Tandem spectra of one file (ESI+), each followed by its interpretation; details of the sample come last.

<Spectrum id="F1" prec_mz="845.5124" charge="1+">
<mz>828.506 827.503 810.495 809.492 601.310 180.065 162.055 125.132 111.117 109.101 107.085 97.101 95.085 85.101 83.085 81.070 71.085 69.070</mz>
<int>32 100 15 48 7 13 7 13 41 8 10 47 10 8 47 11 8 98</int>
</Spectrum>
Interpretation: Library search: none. No confident formula. Mass differences fit H2O to 827.503, 2 H2O to 809.492. Low-mass fragments fit 125.132 C9H17+, 111.117 C8H15+, 109.101 C8H13+, 107.085 C8H11+, 97.101 C7H13+, 95.085 C7H11+, 85.101 C6H13+, 83.085 C6H11+, 81.070 C6H9+, 71.085 C5H11+, 69.070 C5H9+. It comes off at 8.5 min.

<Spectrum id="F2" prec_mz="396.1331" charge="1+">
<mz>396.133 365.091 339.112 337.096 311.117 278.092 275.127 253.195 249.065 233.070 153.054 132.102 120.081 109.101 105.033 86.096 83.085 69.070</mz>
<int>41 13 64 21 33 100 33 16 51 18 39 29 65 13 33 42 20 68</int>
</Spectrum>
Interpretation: [M+H]+ of C24H17N3O3; best candidate, uncertain: CN1C(=O)c2ccccc2-n2c(nc3ccccc3c2=O)C12OC2c1ccccc1. Likely class: Pyrimidodiazepines. (p = 0.53). It comes off at 8.5 min.
Peaks: 396.133: C24H18N3O3+ (precursor); 365.091: C23H13N2O3+; 339.112: C22H15N2O2+; 337.096: C22H13N2O2+; 311.117: C21H15N2O+; 278.092: C16H12N3O2+; 249.065: C15H9N2O2+; 233.070: C15H9N2O+; 153.054: C8H9O3+; 120.081: C8H10N+; 105.033: C7H5O+
Chance of each structure for C24H17N3O3 [M+H]+: CN1C(=O)c2ccccc2-n2c(nc3ccccc3c2=O)C12OC2c1ccccc1, p=0.53; not listed, p=0.47

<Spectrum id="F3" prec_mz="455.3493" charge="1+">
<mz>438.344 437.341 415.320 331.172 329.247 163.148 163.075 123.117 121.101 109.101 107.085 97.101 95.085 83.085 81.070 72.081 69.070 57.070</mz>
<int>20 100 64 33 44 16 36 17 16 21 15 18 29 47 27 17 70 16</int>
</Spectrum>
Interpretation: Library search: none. No confident formula. Low-mass fragments fit 163.148 C12H19+, 123.117 C9H15+, 121.101 C9H13+, 109.101 C8H13+, 107.085 C8H11+, 97.101 C7H13+, 95.085 C7H11+, 83.085 C6H11+, 81.070 C6H9+, 72.081 C4H10N+, 69.070 C5H9+, 57.070 C4H9+. It comes off at 8.7 min.

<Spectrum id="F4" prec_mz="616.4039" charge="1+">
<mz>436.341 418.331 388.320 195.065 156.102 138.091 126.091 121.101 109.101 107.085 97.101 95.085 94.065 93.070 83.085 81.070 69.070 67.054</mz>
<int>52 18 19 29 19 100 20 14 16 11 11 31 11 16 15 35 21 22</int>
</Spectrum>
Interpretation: C32H58NO10+; most likely C32H57NO10 as [M+H]+. No structure assigned. (p = 0.85). It comes off at 8.6 min.
Peaks: 436.341: C26H46NO4+; 418.331: C26H44NO3+; 388.320: C25H42NO2+; 195.065: C10H11O4+; 156.102: C8H14NO2+; 138.091: C8H12NO+; 126.091: C7H12NO+; 121.101: C9H13+; 109.101: C8H13+; 107.085: C8H11+; 97.101: C7H13+; 95.085: C7H11+; 94.065: C6H8N+; 93.070: C7H9+; 83.085: C6H11+; 81.070: C6H9+; 69.070: C5H9+; 67.054: C5H7+

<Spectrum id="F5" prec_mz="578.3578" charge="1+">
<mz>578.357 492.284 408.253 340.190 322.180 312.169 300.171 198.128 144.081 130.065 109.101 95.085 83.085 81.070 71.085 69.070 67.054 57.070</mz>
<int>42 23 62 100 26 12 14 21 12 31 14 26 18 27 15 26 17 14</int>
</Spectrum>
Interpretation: Best ion formula, uncertain: C34H48N3O5+. (p = 0.57). It comes off at 8.6 min.
Peaks: 578.357: C34H48N3O5+ (precursor); 492.284: C29H38N3O4+; 408.253: C26H34NO3+; 340.190: C21H26NO3+; 322.180: C21H24NO2+; 312.169: C18H22N3O2+; 300.171: C17H22N3O2+; 198.128: C14H16N+; 144.081: C10H10N+; 130.065: C9H8N+; 109.101: C8H13+; 95.085: C7H11+; 83.085: C6H11+; 81.070: C6H9+; 71.085: C5H11+; 69.070: C5H9+; 67.054: C5H7+; 57.070: C4H9+

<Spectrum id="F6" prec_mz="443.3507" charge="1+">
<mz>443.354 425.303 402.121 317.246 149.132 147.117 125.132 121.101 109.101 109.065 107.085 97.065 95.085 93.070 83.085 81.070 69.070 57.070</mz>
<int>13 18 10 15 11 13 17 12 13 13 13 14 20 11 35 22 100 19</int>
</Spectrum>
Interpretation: C29H47O3+; most likely C29H46O3 as [M+H]+. No structure assigned. (p = 0.72). It comes off at 8.6 min.
Peaks: 443.354: C29H47O3+ (precursor); 317.246: C21H33O2+; 149.132: C11H17+; 147.117: C11H15+; 125.132: C9H17+; 121.101: C9H13+; 109.101: C8H13+; 109.065: C7H9O+; 107.085: C8H11+; 97.065: C6H9O+; 95.085: C7H11+; 93.070: C7H9+; 83.085: C6H11+; 81.070: C6H9+; 69.070: C5H9+; 57.070: C4H9+

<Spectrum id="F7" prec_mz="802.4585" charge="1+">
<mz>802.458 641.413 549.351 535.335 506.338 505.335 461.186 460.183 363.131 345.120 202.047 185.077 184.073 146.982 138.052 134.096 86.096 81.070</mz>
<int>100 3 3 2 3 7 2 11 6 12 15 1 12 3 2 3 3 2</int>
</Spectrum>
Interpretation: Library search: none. No confident formula. Low-mass fragments fit 134.096 C9H12N+, 86.096 C5H12N+, 81.070 C6H9+. It comes off at 8.6 min.

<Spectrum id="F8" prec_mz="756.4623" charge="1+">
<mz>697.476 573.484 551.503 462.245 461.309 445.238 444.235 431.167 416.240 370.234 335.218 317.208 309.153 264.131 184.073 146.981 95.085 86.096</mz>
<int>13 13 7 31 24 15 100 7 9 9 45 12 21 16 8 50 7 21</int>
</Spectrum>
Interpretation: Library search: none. No confident formula. Low-mass fragments fit 95.085 C7H11+, 86.096 C5H12N+. It comes off at 8.5 min.

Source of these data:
Species named by the depositors: Alternaria
MS platform: Q Exactive
Material: fungal culture extract
Method: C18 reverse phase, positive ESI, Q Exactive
Time: 3 weeks
Extract: ethyl acetate
Study: Chemical and Genetic Fungal Diversity
